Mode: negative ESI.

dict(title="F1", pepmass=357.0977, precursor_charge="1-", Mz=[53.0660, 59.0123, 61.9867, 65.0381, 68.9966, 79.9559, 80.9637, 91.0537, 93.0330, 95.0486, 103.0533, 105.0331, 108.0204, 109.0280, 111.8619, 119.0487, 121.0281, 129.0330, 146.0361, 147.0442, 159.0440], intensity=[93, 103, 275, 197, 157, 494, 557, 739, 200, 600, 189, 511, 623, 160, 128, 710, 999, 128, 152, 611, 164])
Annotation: Best ion formula, uncertain: C19H17O7-. Some main peaks are unassigned, so the spectrum may be mixed. It comes off at 229 s. Energy setting: 60.

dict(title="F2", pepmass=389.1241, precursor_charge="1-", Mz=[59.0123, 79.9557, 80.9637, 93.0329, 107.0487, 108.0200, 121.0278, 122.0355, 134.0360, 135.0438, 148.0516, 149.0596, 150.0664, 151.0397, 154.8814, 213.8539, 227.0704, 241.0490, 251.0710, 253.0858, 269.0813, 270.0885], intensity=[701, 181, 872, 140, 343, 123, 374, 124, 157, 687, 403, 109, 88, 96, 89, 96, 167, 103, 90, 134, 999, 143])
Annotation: Best ion formula, uncertain: C20H21O8-. This ion alone may not settle the call. It comes off at 239 s. Energy setting: 60.

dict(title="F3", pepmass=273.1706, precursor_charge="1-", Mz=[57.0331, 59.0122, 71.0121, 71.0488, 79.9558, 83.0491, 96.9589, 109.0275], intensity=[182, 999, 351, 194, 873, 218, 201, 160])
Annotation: Ion formula C14H25O5-; adduct and structure open. This scan alone may not settle the call. Some main peaks are unassigned, so the spectrum may be mixed. It comes off at 229 s. Energy setting: 60.

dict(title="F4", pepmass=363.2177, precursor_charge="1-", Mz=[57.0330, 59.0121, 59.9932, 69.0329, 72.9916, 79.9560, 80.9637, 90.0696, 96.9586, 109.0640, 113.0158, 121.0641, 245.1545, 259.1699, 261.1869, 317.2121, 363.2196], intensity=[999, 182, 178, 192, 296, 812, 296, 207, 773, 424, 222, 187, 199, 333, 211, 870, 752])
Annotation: Best ion formula, uncertain: C21H31O5-. Some main peaks are unassigned, so the spectrum may be mixed. It comes off at 248 s. Energy setting: 60.

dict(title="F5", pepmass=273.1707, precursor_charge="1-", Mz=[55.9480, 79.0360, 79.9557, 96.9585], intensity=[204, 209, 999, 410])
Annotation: Best ion formula, uncertain: C14H25O5-. This scan alone may not settle the call. Some main peaks are unassigned, so the spectrum may be mixed. It comes off at 256 s. Energy setting: 60.

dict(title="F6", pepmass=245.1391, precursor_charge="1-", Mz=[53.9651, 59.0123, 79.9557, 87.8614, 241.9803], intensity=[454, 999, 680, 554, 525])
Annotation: Ion C12H21O5-, likely [M-H]- of C12H22O5; structure open. Some main peaks are unassigned, so the spectrum may be mixed. It comes off at 233 s. Energy setting: 60.

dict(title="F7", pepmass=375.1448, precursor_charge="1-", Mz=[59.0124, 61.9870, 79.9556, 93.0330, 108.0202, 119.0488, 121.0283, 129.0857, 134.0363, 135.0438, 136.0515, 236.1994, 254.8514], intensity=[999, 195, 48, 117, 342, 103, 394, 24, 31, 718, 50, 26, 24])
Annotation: Best ion formula, uncertain: C20H23O7-. This ion alone may not settle the call. It comes off at 241 s. Energy setting: 60.

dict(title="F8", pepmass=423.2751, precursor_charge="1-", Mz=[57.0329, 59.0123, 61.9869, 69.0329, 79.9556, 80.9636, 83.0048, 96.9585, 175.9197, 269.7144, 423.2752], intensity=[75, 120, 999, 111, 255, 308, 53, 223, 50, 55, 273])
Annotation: Best ion formula, uncertain: C24H39O6-. This scan alone may not settle the call. Some main peaks are unassigned, so the spectrum may be mixed. It comes off at 243 s. Energy setting: 60.

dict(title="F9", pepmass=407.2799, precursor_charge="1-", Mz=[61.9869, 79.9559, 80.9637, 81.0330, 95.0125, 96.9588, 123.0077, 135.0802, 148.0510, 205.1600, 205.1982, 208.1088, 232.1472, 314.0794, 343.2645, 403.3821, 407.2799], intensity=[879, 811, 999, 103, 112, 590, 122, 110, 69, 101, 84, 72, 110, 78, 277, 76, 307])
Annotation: Best ion formula, uncertain: C24H39O5-. This scan alone may not settle the call. Some main peaks are unassigned, so the spectrum may be mixed. It comes off at 235 s. Energy setting: 60.

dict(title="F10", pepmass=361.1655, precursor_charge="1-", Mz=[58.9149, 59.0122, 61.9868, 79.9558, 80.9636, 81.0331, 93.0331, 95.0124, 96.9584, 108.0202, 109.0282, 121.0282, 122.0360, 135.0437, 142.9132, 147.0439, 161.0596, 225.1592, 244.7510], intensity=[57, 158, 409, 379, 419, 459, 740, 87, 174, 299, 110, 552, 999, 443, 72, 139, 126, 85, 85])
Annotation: Ion formula C20H25O6-; adduct and structure open. Some main peaks are unassigned, so the spectrum may be mixed. It comes off at 237 s. Energy setting: 60.

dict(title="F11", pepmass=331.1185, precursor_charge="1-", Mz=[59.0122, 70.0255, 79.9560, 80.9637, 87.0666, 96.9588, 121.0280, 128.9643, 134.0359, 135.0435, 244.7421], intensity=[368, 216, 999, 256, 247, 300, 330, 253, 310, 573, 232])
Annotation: Best ion formula, uncertain: C18H19O6-. This ion alone may not settle the call. Some main peaks are unassigned, so the spectrum may be mixed. It comes off at 252 s. Energy setting: 60.

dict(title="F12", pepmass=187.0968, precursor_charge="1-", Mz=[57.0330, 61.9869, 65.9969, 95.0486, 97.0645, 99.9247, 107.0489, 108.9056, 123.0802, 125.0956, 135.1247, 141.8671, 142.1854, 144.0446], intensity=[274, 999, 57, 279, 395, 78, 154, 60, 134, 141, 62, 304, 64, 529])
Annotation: Best ion formula, uncertain: C9H15O4-. Some main peaks are unassigned, so the spectrum may be mixed. It comes off at 231 s. Energy setting: 60.

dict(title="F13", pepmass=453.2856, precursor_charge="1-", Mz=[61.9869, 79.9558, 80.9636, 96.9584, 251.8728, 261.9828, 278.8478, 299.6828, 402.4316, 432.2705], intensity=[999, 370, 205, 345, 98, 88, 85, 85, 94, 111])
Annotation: Ion formula C25H41O7-; adduct and structure open. This scan alone may not settle the call. Some main peaks are unassigned, so the spectrum may be mixed. It comes off at 239 s. Energy setting: 60.

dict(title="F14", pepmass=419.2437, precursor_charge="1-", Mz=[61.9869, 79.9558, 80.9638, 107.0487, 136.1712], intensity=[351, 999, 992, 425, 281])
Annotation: Best ion formula, uncertain: C24H35O6-. Some main peaks are unassigned, so the spectrum may be mixed. The spectrum may be mixed. It comes off at 243 s. Energy setting: 60.

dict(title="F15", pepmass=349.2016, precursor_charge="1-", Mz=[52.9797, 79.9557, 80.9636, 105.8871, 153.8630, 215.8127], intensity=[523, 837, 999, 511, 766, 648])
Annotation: Best ion formula, uncertain: C20H29O5-. Some main peaks are unassigned, so the spectrum may be mixed. It comes off at 257 s. Energy setting: 60.

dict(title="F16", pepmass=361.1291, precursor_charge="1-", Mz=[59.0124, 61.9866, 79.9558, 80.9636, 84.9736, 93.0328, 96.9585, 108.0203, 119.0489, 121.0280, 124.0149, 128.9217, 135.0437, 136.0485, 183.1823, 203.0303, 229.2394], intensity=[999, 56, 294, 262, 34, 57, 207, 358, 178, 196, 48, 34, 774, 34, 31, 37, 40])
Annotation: Best ion formula, uncertain: C19H21O7-. This ion alone may not settle the call. It comes off at 228 s. Energy setting: 60.

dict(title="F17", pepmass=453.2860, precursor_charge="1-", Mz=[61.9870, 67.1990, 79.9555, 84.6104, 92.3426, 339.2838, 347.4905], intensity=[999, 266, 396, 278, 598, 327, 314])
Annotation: Best ion formula, uncertain: C25H41O7-. This scan alone may not settle the call. Some main peaks are unassigned, so the spectrum may be mixed. It comes off at 252 s. Energy setting: 60.

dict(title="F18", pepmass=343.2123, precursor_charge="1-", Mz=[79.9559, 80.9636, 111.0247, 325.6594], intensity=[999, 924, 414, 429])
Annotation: Best ion formula, uncertain: C18H31O6-. This scan alone may not settle the call. Some main peaks are unassigned, so the spectrum may be mixed. It comes off at 252 s. Energy setting: 60.

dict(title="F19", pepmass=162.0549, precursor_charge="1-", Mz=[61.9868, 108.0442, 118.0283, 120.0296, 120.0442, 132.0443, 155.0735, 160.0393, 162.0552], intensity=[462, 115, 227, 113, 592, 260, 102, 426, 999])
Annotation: Precursor loses CH2O to 132.0443, C2H2O to 120.0442. Formula: undetermined. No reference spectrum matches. It comes off at 228 s. Energy setting: 60.

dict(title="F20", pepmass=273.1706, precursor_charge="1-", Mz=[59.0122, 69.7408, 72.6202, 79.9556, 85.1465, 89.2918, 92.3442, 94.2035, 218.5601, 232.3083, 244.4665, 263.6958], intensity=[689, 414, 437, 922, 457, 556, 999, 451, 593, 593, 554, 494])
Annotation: Best ion formula, uncertain: C14H25O5-. This scan alone may not settle the call. Some main peaks are unassigned, so the spectrum may be mixed. It comes off at 244 s. Energy setting: 60.

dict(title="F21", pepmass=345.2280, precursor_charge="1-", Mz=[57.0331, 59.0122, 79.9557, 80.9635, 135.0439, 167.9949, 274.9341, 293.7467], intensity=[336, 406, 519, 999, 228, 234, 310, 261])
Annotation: Best ion formula, uncertain: C18H33O6-. Some main peaks are unassigned, so the spectrum may be mixed. It comes off at 244 s. Energy setting: 60.

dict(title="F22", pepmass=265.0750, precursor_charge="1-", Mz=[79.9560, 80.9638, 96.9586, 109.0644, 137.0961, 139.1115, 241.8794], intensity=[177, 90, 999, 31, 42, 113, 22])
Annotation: Best ion formula, uncertain: C10H17O6S-. This scan alone may not settle the call. It comes off at 231 s. Energy setting: 60.

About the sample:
Organism or sample type: Rattus norvegicus
Acquired on: Thermo Q Exactive Orbitrap
Sample metadata: time: 2 weeks; health: CCl4-induced liver fibrosis; material: feces; treatment: Rhododendron molle extract; dose: 0.315 g/kg body weight; sample source: RM
Dataset: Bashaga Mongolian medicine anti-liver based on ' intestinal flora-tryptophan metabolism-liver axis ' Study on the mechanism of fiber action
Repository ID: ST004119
